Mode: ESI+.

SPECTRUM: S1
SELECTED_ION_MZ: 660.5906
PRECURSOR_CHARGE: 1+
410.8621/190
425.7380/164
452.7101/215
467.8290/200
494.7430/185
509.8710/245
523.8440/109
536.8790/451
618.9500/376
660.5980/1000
Reads as inorganic or metal-containing ion. Estimated probability 0.65. RT = 1935 s

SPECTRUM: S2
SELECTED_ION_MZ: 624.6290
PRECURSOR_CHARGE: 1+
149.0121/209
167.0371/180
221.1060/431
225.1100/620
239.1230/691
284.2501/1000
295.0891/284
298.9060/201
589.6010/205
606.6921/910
Ion formula probably C40H82NO3+. RT = 1935 s

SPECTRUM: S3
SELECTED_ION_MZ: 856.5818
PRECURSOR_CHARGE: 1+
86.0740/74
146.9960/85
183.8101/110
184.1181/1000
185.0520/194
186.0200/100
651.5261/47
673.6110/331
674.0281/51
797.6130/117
Ion formula probably C50H83NO8P+. This scan alone may not settle the call. Some main peaks are unassigned, so the spectrum may be mixed. RT = 1936 s

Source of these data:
Source: Homo sapiens
MS platform: Orbitrap Eclipse
Method: MS/MS in quadrupole linear ion trap
Material: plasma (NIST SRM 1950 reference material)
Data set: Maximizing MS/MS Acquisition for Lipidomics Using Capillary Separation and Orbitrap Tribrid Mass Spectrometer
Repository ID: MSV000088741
